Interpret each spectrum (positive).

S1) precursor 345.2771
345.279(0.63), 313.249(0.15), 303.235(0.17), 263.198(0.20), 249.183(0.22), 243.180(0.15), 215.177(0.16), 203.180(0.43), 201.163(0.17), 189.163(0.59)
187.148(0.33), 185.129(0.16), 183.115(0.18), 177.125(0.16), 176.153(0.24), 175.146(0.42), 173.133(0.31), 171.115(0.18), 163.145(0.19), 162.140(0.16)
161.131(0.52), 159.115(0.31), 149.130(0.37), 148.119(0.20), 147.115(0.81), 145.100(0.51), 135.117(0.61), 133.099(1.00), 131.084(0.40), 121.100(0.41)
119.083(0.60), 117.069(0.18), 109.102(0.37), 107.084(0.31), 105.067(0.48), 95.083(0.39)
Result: Composition C23H37O2+; not identified further. Retention 8.1 min.
Assigned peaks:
- 345.279 = C23H37O2+ precursor
- 313.249 = C22H33O+
- 263.198 = C17H27O2+
- 249.183 = C16H25O2+
- 215.177 = C16H23+
- 203.180 = C15H23+
- 201.163 = C15H21+
- 189.163 = C14H21+
- 187.148 = C14H19+
- 183.115 = C14H15+
- 177.125 = C12H17O+
- 175.146 = C13H19+
- 173.133 = C13H17+
- 171.115 = C13H15+
- 161.131 = C12H17+
- 159.115 = C12H15+
- 147.115 = C11H15+
- 145.100 = C11H13+
- 135.117 = C10H15+
- 131.084 = C10H11+
- 121.100 = C9H13+
- 117.069 = C9H9+
- 109.102 = C8H13+
- 107.084 = C8H11+

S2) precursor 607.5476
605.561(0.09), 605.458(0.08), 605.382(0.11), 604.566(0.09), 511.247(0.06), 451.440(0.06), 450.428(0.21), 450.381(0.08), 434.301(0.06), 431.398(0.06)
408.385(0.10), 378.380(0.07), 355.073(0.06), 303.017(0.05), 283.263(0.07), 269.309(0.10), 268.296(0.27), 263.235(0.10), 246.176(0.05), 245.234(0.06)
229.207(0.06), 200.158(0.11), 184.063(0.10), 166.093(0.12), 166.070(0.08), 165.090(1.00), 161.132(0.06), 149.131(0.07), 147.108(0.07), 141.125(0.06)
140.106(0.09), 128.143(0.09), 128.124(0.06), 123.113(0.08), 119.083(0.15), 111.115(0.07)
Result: Low-mass fragments fit 161.132 C12H17+, 128.143 C8H18N+. Retention 8.2 min.

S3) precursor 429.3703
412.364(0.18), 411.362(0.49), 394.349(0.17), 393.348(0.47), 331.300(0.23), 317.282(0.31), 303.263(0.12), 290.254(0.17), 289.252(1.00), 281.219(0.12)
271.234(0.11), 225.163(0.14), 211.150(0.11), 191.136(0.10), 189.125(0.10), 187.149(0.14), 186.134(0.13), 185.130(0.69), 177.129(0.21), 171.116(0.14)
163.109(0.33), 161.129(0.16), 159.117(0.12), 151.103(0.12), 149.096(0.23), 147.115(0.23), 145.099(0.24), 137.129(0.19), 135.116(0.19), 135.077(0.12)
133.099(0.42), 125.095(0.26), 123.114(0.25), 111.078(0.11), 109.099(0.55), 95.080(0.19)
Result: C29H49O2+; most likely C29H48O2 as [M+H]+. No structure assigned. Likely class: Steroids and steroid derivatives. Retention 8.2 min.
Assigned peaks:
- 411.362 = C29H47O+
- 393.348 = C29H45+
- 331.300 = C23H39O+
- 317.282 = C22H37O+
- 289.252 = C20H33O+
- 225.163 = C17H21+
- 189.125 = C13H17O+
- 171.116 = C13H15+
- 163.109 = C11H15O+
- 159.117 = C12H15+
- 149.096 = C10H13O+
- 147.115 = C11H15+
- 135.116 = C10H15+
- 125.095 = C8H13O+
- 109.099 = C8H13+
Chance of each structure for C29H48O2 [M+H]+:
- 5% CC(C)CCCC(C)C1CCC2C3C(=O)C=C4C(C)(C)C(O)CCC4(C)C3CCC12C
- 4% CC(C)CCCC(C)C1CCC2(C)C3=C(CCC12C)C1(C)CCC(O)C(C)C1CC3=O
- 4% CC(C)CCCC(C)C1C(=O)CC2C3CC=C4C(C)(C)C(O)CCC4(C)C3CCC21C
- 4% CC(C)CCCC(C)C1CCC2C3CC=C4C(C)(C)C(O)CCC4(C)C3C(=O)CC12C
- 83% other

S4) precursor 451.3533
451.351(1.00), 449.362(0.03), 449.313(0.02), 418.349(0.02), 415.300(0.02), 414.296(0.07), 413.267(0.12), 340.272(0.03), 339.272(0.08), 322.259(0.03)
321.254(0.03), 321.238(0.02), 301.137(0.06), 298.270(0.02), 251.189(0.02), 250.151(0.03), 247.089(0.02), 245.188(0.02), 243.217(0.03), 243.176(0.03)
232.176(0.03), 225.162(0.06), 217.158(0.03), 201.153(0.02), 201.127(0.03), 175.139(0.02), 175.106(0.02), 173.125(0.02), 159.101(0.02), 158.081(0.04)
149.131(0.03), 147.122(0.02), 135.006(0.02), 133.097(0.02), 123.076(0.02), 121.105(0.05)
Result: Composition C29H48NaO2+; not identified further. This ion alone may not settle the call. Retention 8.2 min.

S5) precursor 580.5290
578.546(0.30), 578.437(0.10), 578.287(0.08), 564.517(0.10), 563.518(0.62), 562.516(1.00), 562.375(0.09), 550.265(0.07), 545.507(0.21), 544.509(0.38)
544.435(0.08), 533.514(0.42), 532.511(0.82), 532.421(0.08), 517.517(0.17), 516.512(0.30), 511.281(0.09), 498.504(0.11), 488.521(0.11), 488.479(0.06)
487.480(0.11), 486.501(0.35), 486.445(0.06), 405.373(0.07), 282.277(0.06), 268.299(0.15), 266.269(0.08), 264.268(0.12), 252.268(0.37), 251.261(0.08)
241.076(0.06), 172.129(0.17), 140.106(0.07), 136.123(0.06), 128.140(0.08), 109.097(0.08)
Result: Likely the lipid Cer 36:2;O3 (C36H69NO4, [M+H]+). Retention 8.3 min.
Assigned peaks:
- 562.516 = C36H68NO3+
- 544.509 = C36H66NO2+
- 516.512 = C35H66NO+
- 498.504 = C35H64N+
- 488.479 = C33H62NO+
- 486.501 = C34H64N+
- 486.445 = C29H60NO4+
- 405.373 = C27H49O2+
- 282.277 = C18H36NO+
- 268.299 = C18H38N+
- 264.268 = C18H34N+
- 252.268 = C17H34N+
- 140.106 = C8H14NO+

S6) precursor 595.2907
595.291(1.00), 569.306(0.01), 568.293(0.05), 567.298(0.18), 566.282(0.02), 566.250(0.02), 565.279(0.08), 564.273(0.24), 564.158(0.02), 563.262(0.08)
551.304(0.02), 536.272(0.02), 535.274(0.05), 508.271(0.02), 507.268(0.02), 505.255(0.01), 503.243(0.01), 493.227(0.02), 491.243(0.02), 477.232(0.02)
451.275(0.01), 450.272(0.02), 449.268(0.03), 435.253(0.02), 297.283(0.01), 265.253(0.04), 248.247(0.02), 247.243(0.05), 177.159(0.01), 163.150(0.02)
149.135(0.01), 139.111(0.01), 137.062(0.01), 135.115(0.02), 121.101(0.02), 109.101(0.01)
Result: Neutral losses: CO to 567.298, CH4O to 563.262. Low-mass fragments fit 121.101 C9H13+, 109.101 C8H13+. Retention 8.4 min.

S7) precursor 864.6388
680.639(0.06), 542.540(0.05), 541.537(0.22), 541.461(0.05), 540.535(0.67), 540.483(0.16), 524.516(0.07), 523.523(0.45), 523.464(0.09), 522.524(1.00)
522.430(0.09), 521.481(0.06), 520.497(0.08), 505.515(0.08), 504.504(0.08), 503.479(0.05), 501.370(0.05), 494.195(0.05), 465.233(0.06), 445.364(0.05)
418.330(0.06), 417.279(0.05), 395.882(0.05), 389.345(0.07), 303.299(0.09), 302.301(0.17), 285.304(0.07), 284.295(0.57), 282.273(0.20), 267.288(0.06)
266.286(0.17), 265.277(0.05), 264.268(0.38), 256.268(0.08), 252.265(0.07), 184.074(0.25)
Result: A weak lead: Hex2Cer 34:0;O2, C46H89NO13, [M+H]+. Retention 8.6 min.
Assigned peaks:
- 540.535 = C34H70NO3+
- 522.524 = C34H68NO2+
- 522.430 = C28H60NO7+
- 503.479 = C34H63O2+
- 445.364 = C29H49O3+
- 418.330 = C26H44NO3+
- 284.295 = C18H38NO+
- 264.268 = C18H34N+
- 252.265 = C17H34N+
- 184.074 = C12H10NO+

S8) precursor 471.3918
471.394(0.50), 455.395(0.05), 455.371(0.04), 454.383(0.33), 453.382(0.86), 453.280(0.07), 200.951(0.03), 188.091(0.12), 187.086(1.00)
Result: C30H51N2O2+; most likely C30H50N2O2 as [M+H]+. No structure assigned. Retention 8.7 min.
Assigned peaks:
- 471.394 = C30H51N2O2+ precursor
- 453.382 = C30H49N2O+
- 187.086 = C11H11N2O+

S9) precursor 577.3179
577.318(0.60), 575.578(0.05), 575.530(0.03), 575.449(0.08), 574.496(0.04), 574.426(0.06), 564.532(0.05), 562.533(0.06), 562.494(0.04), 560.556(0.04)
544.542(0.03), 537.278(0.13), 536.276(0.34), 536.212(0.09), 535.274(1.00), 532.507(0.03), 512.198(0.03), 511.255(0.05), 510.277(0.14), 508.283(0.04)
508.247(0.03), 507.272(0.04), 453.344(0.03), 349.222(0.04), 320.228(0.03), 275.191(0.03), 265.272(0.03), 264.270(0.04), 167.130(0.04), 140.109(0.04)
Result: Tentative formulas, best first: C28H49O12+, score 0.15. Retention 8.7 min.

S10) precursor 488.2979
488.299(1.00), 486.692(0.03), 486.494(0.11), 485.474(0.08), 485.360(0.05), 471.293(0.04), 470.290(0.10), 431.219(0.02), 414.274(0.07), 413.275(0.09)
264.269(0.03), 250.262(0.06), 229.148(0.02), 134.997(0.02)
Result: Tentative composition C26H43NNaO6+. A better scan would help confirm this. Retention 9.2 min.

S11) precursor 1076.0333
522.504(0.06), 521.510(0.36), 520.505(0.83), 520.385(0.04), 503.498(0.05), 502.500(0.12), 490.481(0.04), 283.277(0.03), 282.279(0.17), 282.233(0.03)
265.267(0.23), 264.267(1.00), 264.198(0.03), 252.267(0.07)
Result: Composition C68H135N2O6+; not identified further. Much of the strong signal is not assigned to this ion. Retention 9.4 min.

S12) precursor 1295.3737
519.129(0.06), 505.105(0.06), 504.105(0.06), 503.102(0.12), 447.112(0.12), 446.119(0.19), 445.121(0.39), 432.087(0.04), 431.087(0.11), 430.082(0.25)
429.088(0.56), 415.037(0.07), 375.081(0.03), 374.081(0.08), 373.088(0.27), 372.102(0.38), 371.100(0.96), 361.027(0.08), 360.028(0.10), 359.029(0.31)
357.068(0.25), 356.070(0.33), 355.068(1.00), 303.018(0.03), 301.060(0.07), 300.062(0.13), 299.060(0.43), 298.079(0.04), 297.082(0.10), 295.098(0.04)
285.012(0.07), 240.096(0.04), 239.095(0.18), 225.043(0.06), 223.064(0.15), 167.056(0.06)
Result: Likely siloxane background ion. Retention 9.7 min.

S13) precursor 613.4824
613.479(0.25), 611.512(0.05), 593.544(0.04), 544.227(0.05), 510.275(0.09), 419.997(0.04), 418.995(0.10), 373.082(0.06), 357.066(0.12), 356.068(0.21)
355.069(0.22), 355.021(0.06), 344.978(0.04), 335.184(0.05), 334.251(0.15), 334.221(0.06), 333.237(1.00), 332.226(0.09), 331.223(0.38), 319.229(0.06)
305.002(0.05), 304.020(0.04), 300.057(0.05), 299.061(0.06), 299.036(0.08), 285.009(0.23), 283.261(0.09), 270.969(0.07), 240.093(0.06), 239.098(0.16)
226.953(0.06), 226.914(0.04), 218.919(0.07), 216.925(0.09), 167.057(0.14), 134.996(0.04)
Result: Tentative composition C39H65O5+. Much of the strong signal is not assigned to this ion. Retention 9.8 min.

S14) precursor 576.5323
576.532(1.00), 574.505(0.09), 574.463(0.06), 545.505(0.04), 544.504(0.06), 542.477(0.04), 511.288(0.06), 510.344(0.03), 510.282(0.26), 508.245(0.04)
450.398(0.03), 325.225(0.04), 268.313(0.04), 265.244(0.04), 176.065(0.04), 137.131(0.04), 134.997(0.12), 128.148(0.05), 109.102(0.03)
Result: Neutral losses: CH4O to 544.504. Low-mass fragments fit 109.102 C8H13+. Retention 9.9 min.

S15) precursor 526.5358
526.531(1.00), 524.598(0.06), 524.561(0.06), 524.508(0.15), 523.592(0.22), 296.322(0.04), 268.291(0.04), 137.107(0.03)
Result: Tentative composition C34H70NO2+. What was isolated is the M+2 isotope of that ion. Retention 10.0 min.

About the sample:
Source given for the study: animalia
MS platform: maXis
Preparation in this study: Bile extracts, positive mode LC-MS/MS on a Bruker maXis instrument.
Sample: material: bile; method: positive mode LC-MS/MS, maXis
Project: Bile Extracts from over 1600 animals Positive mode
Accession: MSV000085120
